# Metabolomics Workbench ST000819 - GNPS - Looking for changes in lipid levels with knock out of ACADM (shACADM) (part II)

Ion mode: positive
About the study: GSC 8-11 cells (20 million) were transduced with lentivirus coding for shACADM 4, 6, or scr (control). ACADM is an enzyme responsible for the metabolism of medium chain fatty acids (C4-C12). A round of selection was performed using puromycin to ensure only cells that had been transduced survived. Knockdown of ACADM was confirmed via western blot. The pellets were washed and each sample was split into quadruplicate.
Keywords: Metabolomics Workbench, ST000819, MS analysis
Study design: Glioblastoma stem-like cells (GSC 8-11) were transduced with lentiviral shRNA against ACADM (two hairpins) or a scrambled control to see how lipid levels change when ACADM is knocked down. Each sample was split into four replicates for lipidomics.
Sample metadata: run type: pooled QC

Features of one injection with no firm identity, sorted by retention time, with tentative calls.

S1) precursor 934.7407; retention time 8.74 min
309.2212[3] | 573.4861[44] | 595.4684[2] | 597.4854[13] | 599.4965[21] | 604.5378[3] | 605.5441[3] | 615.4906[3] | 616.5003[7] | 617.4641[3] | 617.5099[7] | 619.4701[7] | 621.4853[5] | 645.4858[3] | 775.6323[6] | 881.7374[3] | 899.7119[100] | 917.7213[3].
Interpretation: Ion formula probably C57H101NNaO7+. This ion alone may not settle the call.
Peak formulas, by exact mass: 619.4701 C39H64NaO4+ | 617.5099 C37H70NaO5+

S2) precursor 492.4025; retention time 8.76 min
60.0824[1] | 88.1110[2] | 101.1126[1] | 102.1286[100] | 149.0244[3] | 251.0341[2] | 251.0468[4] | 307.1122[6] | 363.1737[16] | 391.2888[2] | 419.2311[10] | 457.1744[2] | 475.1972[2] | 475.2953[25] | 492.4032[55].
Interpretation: Small ions: 102.1286 C6H16N+. Candidate ion formulas, none certain: C30H54NO4+ (30% of fragment height).

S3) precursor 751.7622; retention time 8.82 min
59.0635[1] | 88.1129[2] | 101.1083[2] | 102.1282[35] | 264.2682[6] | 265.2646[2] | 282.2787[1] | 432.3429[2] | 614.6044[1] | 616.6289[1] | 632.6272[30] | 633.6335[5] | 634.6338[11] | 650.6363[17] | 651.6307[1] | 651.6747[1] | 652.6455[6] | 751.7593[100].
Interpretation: Small ions: 102.1282 C6H16N+, 101.1083 C5H13N2+, 88.1129 C5H14N+.

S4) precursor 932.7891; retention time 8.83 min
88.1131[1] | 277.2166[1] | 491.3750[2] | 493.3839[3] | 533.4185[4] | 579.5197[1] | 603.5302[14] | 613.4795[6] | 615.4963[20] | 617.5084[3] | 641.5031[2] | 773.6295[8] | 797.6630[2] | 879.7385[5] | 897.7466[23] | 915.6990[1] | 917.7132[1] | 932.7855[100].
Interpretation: The ion is C57H106NO8+.

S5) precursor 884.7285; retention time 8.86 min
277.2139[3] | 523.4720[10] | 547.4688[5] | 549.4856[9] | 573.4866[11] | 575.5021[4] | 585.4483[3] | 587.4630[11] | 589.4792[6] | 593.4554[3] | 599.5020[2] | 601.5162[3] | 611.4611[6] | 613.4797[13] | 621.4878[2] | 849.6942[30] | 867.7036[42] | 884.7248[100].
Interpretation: Losses from the precursor: NH3 to 867.7036, H2O + NH3 to 849.6942.

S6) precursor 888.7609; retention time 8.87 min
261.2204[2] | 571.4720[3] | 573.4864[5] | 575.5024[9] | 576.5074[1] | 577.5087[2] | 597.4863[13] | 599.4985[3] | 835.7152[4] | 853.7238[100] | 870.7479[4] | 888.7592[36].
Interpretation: Likely formula C55H98O7 ([M+NH4]+, ion C55H102NO7+). Likely class: Glycerolipids.
Peak formulas, by exact mass: 888.7592 precursor | 853.7238 C55H97O6+ | 835.7152 C55H95O5+ | 575.5024 C37H67O4+ | 573.4864 C37H65O4+

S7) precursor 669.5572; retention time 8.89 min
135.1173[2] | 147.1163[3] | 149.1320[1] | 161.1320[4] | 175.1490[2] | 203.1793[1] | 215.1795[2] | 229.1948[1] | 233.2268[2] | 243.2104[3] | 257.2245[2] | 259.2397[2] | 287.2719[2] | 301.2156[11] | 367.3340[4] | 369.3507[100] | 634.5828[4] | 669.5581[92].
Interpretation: Tentatively CC(C=CC1=C(C)CCCC1(C)C)=CC=CC(C)=CC(=O)OC1CCC2(C)C(=CCC3C2CCC2(C)C(C(C)CCCC(C)C)CCC32)C1 or a related isomer (C47H72O2, [M+H]+).
Ranked candidates for C47H72O2 [M+H]+: 0.26 CC(C=CC1=C(C)CCCC1(C)C)=CC=CC(C)=CC(=O)OC1CCC2(C)C(=CCC3C2CCC2(C)C(C(C)CCCC(C)C)CCC32)C1 | 0.11 CC(C=CC1=C(C)CCCC1(C)C)=CC=CC(C)=CC(=O)OC1CCC2(C)C(=CCC3C4CC(C(C)CCCC(C)C)CC4(C)CCC32)C1 | 0.63 other
Peak formulas, by exact mass: 669.5581 precursor | 369.3507 C27H45+ | 301.2156 C20H29O2+

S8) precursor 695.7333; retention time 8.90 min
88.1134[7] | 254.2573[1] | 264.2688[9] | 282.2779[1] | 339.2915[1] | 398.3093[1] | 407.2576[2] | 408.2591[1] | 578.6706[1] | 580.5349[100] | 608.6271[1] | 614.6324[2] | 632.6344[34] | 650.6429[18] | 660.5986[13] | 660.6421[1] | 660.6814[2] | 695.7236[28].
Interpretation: Reads as inorganic or metal-containing ion.

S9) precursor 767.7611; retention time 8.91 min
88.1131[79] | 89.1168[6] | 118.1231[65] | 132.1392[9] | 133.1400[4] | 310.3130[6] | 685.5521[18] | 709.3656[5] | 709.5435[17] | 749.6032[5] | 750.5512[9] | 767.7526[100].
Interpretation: Small ions: 132.1392 C7H18NO+, 118.1231 C6H16NO+, 88.1131 C5H14N+.

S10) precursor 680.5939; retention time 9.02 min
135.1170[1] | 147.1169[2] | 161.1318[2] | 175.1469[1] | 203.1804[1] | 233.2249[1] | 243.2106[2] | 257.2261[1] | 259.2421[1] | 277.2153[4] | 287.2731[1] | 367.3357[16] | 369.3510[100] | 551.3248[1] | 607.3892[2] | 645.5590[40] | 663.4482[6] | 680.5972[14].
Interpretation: Likely formula C45H74O3 ([M+NH4]+, ion C45H78NO3+). Likely class: Steroids and steroid derivatives.
Peak formulas, by exact mass: 680.5972 precursor | 645.5590 C45H73O2+ | 369.3510 C27H45+ | 367.3357 C27H43+

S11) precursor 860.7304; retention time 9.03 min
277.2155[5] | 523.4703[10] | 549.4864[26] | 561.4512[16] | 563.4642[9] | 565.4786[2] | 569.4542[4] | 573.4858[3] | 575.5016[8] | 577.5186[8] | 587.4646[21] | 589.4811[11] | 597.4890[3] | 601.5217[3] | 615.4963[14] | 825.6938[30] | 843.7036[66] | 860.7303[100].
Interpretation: Ion formula probably C53H98NO7+.
Peak formulas, by exact mass: 860.7303 precursor | 843.7036 C53H95O7+ | 825.6938 C53H93O6+ | 615.4963 C39H67O5+ | 601.5217 C39H69O4+ | 589.4811 C37H65O5+ | 587.4646 C37H63O5+ | 577.5186 C37H69O4+ | 575.5016 C37H67O4+ | 573.4858 C37H65O4+ | 563.4642 C35H63O5+ | 561.4512 C35H61O5+ | 549.4864 C35H65O4+ | 523.4703 C33H63O4+ | 277.2155 C18H29O2+

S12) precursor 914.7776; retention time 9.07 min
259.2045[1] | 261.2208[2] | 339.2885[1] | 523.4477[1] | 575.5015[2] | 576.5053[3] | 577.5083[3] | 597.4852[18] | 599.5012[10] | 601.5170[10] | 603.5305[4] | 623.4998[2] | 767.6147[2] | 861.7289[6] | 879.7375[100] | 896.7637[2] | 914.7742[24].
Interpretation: The ion is C57H104NO7+.

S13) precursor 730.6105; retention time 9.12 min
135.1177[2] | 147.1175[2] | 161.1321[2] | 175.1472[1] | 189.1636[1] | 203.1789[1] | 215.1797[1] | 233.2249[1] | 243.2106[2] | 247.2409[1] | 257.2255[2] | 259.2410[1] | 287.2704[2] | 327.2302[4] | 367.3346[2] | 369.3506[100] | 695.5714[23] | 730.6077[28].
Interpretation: Probably CE 22:6;O, C49H76O3, as [M+NH4]+.
Peak formulas, by exact mass: 730.6077 precursor | 369.3506 C27H45+

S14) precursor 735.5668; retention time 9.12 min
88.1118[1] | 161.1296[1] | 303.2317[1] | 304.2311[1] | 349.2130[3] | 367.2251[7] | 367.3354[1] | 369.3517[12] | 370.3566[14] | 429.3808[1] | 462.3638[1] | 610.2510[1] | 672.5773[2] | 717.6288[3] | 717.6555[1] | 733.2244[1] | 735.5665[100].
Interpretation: Probably CE 22:6;O, C49H76O3, as [M+Na]+. This ion alone may not settle the call.
Peak formulas, by exact mass: 735.5665 precursor | 349.2130 C22H30NaO2+ | 303.2317 C20H31O2+

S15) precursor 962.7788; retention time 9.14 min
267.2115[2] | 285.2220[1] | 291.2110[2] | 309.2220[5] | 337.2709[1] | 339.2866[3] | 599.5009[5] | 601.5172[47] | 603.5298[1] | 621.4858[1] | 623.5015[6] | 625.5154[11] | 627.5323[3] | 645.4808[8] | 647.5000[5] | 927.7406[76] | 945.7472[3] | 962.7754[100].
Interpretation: Ion formula probably C59H105NNaO7+. This ion alone may not settle the call.
Peak formulas, by exact mass: 962.7754 precursor | 945.7472 C59H102NaO7+ | 647.5000 C41H68NaO4+ | 625.5154 C39H70NaO4+ | 339.2866 C19H40NaO3+ | 309.2220 C22H29O+

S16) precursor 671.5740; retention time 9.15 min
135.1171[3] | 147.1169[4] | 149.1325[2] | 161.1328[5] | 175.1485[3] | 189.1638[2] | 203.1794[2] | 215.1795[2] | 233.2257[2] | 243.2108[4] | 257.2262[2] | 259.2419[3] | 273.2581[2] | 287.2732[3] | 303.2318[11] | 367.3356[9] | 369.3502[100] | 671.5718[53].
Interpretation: Probably CE 20:5, C47H74O2, as [M+H]+.
Peak formulas, by exact mass: 671.5718 precursor | 369.3502 C27H45+ | 367.3356 C27H43+ | 303.2318 C20H31O2+ | 161.1328 C12H17+ | 147.1169 C11H15+

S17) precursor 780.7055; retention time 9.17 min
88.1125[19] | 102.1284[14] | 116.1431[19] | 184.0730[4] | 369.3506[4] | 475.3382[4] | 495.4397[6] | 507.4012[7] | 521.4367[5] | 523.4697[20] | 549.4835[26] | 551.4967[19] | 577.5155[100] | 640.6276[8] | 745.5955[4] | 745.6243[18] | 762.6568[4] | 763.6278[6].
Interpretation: The ion is C48H94NO6+.

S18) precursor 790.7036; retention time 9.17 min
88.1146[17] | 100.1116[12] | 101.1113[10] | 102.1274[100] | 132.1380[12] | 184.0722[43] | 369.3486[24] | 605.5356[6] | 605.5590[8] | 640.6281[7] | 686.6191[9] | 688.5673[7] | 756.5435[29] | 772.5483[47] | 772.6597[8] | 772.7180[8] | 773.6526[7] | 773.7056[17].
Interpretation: Small ions: 132.1380 C7H18NO+, 102.1274 C6H16N+, 100.1116 C6H14N+.

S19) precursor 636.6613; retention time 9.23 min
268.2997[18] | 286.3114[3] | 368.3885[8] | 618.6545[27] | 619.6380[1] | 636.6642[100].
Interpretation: Tentatively N-[(2S,3R)-3-hydroxyoctadecan-2-yl]tetracosanamide, CCCCCCCCCCCCCCCCCCCCCCCC(=O)NC(C)C(O)CCCCCCCCCCCCCCC or a related isomer (C42H85NO2, [M+H]+).
Ranked candidates for C42H85NO2 [M+H]+: 0.53 N-[(2S,3R)-3-hydroxyoctadecan-2-yl]tetracosanamide, CCCCCCCCCCCCCCCCCCCCCCCC(=O)NC(C)C(O)CCCCCCCCCCCCCCC | 0.05 N-(1-hydroxyoctadecan-2-yl)tetracosanamide, CCCCCCCCCCCCCCCCCCCCCCCC(=O)NC(CO)CCCCCCCCCCCCCCCC | 0.42 other
Peak formulas, by exact mass: 636.6642 precursor | 618.6545 C42H84NO+ | 368.3885 C24H50NO+ | 286.3114 C18H40NO+ | 268.2997 C18H38N+

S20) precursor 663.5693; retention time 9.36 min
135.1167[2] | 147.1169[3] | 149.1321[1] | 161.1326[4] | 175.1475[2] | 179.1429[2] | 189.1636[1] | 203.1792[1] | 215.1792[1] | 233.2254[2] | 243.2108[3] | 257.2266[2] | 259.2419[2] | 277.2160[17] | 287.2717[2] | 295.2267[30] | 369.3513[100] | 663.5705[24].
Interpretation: Likely formula C45H74O3 ([M+H]+, ion C45H75O3+). Likely class: Steroids and steroid derivatives.
Ranked candidates for C45H74O3 [M+H]+: 0.14 CCCCCc1oc(CCCCCCC(=O)OC2CCC3(C)C(=CCC4C3CCC3(C)C(C(C)CCCC(C)C)CCC43)C2)c(C)c1C | 0.86 other
Peak formulas, by exact mass: 663.5705 precursor | 369.3513 C27H45+ | 295.2267 C18H31O3+ | 277.2160 C18H29O2+

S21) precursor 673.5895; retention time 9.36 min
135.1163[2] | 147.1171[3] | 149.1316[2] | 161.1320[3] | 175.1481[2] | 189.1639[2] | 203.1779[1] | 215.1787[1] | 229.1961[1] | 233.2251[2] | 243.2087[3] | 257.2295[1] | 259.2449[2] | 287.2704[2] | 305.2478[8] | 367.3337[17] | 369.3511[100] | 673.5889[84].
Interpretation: Ion formula probably C47H77O2+. This ion alone may not settle the call.
Peak formulas, by exact mass: 673.5889 precursor | 369.3511 C27H45+ | 305.2478 C20H33O2+

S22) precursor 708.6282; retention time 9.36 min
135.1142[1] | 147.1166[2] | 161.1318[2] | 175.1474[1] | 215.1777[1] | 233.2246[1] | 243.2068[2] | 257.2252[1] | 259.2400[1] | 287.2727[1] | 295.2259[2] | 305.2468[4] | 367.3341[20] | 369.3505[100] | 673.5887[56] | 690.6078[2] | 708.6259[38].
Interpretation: Tentatively CCCc1oc(CCCCCCCCCCC(=O)OC2CCC3(C)C(=CCC4C3CCC3(C)C(C(C)CCCC(C)C)CCC43)C2)c(C)c1C or a related isomer (C47H78O3, [M+NH4]+). Likely class: Steroids and steroid derivatives.
Peak formulas, by exact mass: 708.6259 precursor | 673.5887 C47H77O2+ | 369.3505 C27H45+ | 367.3341 C27H43+ | 305.2468 C20H33O2+

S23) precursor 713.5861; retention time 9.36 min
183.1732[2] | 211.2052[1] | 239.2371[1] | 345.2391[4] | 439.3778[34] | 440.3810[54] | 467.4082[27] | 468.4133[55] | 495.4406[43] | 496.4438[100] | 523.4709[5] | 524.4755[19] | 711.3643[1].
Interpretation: The ion is C47H78NaO3+. This ion alone may not settle the call. Some main peaks are unassigned, so the spectrum may be mixed.

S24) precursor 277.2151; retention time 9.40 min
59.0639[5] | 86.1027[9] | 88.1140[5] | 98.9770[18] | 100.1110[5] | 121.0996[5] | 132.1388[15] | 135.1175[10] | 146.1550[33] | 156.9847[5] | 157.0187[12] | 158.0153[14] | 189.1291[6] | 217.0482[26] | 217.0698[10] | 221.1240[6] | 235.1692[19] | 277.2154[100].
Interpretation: Ion formula probably C18H29O2+.

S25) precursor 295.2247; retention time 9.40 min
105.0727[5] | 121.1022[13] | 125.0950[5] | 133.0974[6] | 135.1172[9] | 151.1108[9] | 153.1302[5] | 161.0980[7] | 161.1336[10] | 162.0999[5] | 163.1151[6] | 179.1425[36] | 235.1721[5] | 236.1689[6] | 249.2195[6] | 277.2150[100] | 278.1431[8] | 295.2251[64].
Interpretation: Ion formula probably C18H31O3+.
Peak formulas, by exact mass: 295.2251 precursor | 277.2150 C18H29O2+ | 179.1425 C12H19O+ | 161.1336 C12H17+ | 135.1172 C10H15+ | 121.1022 C9H13+
